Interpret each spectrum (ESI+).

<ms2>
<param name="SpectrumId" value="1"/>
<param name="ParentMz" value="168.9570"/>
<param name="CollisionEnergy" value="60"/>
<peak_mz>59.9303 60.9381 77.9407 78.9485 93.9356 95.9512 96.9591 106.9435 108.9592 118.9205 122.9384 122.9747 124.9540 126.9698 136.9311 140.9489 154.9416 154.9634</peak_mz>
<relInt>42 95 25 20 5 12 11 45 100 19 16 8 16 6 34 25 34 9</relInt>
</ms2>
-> Reads as inorganic or metal-containing ion. The spectrum may be mixed. Observed at 12.4 min.

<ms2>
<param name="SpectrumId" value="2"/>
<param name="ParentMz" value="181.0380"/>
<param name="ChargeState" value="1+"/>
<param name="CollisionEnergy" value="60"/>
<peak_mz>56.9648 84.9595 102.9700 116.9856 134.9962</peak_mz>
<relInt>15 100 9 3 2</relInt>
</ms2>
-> Reads as inorganic or metal-containing ion. Observed at 12.4 min.

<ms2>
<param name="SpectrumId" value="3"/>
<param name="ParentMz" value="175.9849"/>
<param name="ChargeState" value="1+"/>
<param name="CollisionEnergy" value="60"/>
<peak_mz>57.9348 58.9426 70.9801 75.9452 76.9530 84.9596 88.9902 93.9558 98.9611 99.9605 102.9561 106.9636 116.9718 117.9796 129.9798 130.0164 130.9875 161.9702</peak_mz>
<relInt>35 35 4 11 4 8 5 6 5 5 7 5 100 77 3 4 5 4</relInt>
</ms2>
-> Reads as inorganic or metal-containing ion. Observed at 12.4 min.

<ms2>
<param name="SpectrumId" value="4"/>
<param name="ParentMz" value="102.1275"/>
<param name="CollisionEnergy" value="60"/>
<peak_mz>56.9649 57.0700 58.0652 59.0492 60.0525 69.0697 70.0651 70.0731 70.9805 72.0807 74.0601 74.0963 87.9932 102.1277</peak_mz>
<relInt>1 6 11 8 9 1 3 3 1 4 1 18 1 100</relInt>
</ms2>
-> Tentatively Triethylamine, CCN(CC)CC (C6H15N, [M+H]+). Likely class: Organonitrogen compounds. Observed at 12.4 min.
Possible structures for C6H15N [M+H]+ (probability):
  Triethylamine, CCN(CC)CC: 0.62
  not listed: 0.38
Peak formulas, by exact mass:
  57.0700: C4H9+ (loss of C2H7N)
  58.0652: C3H8N+ (loss of C3H8)
  72.0807: C4H10N+ (loss of C2H6)
  74.0963: C4H12N+ (loss of C2H4)
  102.1277: C6H16N+ precursor

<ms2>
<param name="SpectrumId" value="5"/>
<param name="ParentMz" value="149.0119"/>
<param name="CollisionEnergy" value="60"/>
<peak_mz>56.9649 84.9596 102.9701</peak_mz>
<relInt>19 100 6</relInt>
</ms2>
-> Likely calcium adduct ion: CaC3H9O4+. Observed at 12.4 min.

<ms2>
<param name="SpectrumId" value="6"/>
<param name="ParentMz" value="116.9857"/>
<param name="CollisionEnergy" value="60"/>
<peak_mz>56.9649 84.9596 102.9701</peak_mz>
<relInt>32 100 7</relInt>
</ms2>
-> Reads as inorganic or metal-containing ion. Observed at 12.4 min.

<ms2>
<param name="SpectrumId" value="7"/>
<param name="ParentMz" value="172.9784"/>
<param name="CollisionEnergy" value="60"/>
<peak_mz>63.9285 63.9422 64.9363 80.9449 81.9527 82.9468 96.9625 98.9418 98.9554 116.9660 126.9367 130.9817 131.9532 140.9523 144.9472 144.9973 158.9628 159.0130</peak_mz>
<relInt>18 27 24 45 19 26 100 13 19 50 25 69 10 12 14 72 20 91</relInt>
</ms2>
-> Reads as inorganic or metal-containing ion. The spectrum may be mixed. Observed at 12.4 min.

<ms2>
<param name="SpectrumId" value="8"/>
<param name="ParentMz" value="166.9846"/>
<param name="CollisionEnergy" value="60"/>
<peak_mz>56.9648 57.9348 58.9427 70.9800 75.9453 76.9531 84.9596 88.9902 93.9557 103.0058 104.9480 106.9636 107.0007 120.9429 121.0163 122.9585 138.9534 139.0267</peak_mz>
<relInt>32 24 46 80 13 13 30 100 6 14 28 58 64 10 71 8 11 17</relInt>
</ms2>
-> Reads as inorganic or metal-containing ion. The spectrum may be mixed. Observed at 12.4 min.

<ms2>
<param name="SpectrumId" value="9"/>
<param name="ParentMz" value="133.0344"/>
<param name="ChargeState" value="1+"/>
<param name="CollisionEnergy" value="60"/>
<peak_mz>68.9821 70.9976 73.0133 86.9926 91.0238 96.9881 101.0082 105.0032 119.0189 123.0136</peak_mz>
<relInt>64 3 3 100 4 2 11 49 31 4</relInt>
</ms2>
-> Likely magnesium adduct ion: MgC3H9O4+. Observed at 12.4 min.

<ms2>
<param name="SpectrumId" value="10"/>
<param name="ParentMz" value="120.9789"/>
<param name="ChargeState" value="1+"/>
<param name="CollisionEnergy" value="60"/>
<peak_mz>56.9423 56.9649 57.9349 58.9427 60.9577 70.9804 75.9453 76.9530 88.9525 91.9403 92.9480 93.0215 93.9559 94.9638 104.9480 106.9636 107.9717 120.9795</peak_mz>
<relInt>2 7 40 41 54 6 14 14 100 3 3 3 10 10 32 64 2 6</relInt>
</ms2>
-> Reads as inorganic or metal-containing ion. Observed at 12.4 min.

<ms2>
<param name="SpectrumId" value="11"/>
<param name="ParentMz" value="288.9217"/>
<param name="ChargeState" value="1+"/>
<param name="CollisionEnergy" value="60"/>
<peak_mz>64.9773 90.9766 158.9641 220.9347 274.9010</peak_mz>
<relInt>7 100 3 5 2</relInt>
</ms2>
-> Reads as inorganic or metal-containing ion. Observed at 12.4 min.

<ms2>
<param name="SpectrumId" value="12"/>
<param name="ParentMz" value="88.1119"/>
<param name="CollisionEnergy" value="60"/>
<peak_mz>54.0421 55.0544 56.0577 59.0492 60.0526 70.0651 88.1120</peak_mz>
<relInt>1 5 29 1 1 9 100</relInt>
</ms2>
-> Ion formula probably C5H14N+. Observed at 12.4 min.

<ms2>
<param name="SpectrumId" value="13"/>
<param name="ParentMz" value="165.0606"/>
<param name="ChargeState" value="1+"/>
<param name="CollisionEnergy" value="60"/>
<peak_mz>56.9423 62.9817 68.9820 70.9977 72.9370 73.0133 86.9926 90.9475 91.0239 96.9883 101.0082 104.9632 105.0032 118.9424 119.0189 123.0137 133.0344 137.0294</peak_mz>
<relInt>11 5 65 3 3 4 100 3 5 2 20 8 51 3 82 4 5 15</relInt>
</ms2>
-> Likely magnesium adduct ion: MgC4H13O5+. Observed at 12.4 min.

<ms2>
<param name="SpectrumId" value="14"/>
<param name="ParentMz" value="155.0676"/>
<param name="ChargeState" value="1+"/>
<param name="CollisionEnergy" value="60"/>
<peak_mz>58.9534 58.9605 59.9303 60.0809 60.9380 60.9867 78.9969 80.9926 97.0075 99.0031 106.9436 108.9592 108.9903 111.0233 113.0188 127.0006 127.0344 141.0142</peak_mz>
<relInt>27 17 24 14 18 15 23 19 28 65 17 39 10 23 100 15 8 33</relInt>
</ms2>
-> Composition C6H12NaO3+; not identified further. This ion alone may not settle the call. Some main peaks are unassigned, so the spectrum may be mixed. Observed at 12.4 min.

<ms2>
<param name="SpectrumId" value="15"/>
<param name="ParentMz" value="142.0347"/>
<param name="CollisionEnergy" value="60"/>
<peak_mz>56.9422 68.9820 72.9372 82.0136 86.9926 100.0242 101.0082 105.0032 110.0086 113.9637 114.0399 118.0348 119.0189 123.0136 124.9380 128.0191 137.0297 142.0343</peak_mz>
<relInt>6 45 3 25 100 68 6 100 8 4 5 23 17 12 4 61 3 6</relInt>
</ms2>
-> Precursor loses C2H2O to 100.0242, C2H4O2 to 82.0136. Observed at 12.4 min.

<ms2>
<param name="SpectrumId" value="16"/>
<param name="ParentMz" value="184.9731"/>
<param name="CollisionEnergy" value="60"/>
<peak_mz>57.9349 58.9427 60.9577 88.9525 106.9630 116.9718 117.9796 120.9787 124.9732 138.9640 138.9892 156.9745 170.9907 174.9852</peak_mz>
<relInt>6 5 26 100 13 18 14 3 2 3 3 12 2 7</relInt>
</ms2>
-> Reads as inorganic or metal-containing ion. The spectrum may be mixed. Observed at 12.4 min.

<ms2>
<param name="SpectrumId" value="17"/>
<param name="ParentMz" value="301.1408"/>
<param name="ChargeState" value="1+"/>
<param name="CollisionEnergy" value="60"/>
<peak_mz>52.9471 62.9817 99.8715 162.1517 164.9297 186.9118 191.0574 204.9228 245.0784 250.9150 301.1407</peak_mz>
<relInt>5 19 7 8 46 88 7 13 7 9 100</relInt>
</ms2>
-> Composition C16H22NaO4+; not identified further. This ion alone may not settle the call. Some main peaks are unassigned, so the spectrum may be mixed. Observed at 12.4 min.

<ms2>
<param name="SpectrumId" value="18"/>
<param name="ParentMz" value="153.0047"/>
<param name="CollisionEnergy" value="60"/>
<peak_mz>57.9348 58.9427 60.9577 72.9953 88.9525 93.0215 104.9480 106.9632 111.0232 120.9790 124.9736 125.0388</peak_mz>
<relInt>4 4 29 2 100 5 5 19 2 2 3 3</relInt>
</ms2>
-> Reads as inorganic or metal-containing ion. The spectrum may be mixed. Observed at 12.4 min.

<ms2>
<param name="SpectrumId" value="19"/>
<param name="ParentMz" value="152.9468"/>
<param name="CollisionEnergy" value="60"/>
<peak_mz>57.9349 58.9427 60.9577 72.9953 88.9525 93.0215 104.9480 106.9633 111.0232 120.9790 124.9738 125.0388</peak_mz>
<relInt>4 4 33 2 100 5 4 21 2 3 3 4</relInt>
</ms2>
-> Reads as inorganic or metal-containing ion. The spectrum may be mixed. Observed at 12.4 min.

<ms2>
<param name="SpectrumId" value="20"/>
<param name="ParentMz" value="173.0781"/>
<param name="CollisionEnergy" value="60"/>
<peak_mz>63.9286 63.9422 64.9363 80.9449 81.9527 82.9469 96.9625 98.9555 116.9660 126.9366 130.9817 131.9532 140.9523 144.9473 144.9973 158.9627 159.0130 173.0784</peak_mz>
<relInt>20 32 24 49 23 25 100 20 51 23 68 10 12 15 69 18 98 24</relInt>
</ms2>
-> Reads as inorganic or metal-containing ion. The spectrum may be mixed. Observed at 12.4 min.

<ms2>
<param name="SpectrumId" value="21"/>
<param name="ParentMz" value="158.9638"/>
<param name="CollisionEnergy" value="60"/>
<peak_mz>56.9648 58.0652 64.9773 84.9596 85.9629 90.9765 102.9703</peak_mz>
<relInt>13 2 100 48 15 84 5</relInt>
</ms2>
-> Reads as inorganic or metal-containing ion. Observed at 12.4 min.

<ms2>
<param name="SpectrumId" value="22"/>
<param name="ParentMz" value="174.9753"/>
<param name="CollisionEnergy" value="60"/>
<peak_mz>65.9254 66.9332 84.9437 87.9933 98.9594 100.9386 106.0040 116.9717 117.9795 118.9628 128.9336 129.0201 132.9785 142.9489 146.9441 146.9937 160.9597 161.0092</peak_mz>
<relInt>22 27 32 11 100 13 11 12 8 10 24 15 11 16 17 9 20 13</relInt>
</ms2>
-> Reads as inorganic or metal-containing ion. Observed at 12.4 min.

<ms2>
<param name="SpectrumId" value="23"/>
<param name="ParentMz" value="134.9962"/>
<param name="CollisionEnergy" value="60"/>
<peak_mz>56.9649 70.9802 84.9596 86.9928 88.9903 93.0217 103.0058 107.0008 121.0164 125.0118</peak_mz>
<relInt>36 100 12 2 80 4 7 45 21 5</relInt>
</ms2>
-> Likely calcium adduct ion: CaC2H7O4+. The spectrum may be mixed. Observed at 12.4 min.

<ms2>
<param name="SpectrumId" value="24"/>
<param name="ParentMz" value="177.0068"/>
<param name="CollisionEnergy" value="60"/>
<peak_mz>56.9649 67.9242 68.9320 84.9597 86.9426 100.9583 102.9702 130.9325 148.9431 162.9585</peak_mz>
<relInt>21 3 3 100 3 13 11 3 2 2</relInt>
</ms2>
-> Reads as inorganic or metal-containing ion. Observed at 12.4 min.

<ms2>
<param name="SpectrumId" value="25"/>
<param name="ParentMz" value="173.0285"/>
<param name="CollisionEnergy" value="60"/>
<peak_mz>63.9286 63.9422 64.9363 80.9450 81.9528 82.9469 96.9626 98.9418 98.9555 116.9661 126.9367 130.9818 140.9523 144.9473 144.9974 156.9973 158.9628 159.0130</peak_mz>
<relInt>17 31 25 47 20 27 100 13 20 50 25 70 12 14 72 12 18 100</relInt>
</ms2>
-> Reads as inorganic or metal-containing ion. The spectrum may be mixed. Observed at 12.4 min.

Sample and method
Acquired on: Thermo Q Exactive Orbitrap
Run type: pooled QC
Method: positive mode
Sample: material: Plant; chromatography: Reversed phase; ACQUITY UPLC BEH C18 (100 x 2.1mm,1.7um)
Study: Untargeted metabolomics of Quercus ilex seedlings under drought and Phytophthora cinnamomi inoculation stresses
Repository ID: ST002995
